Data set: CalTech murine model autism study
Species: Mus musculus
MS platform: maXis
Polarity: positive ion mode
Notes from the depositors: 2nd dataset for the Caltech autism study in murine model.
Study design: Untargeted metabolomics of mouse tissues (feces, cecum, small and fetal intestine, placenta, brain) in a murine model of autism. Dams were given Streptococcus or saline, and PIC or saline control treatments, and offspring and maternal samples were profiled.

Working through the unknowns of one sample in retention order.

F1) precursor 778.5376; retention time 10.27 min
strong (>30%): 184.0729 [C5H15NO4P+]
medium (5-30%): 146.9818 361.2728 [C23H37O3+] 776.5333 778.5385 [C44H77NO8P+ (precursor)]
weak (<5%): 184.0443 185.0756 775.5920 776.5756 776.6195
Assignment: Ion C44H77NO8P+, likely [M+H]+ of C44H76NO8P; structure open. Likely class: Glycerophospholipids.

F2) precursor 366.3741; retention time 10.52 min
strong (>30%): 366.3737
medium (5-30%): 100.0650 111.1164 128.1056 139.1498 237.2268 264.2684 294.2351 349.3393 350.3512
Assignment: Ion formula probably C24H48NO+. This scan alone may not settle the call.

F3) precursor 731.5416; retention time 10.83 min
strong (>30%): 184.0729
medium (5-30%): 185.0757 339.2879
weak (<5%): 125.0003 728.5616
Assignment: Tentatively the lipid PC 32:2 (C40H76NO8P, [M+H]+). The selected precursor is its M+1 isotope peak.

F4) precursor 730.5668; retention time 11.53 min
strong (>30%): 184.0732 [C5H15NO4P+]
medium (5-30%): 339.2907 340.2930 730.5640
weak (<5%): 125.0007 392.2908 589.5569 590.5728 727.4894 727.5578
Assignment: Ion formula probably C41H81NO7P+.

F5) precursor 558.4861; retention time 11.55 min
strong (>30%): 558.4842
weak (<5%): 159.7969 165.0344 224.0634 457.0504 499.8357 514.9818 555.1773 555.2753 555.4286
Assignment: Ion formula C34H65NNaO3+; adduct and structure open. This ion alone may not settle the call.

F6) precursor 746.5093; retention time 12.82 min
strong (>30%): 184.0749 [C12H10NO+] 703.4706 [C41H68O7P+ (loss of C2H5N)] 746.5097 [C43H73NO7P+ (precursor)]
medium (5-30%): 164.0073 361.2689 385.2724 605.5526 609.5260 [C41H69O3+] 743.5453 744.5508
Assignment: Ion formula probably C43H73NO7P+. Likely class: Glycerophospholipids.

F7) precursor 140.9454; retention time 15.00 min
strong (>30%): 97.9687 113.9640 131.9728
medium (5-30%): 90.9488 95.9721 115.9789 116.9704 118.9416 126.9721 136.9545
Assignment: Reads as inorganic or metal-containing ion.
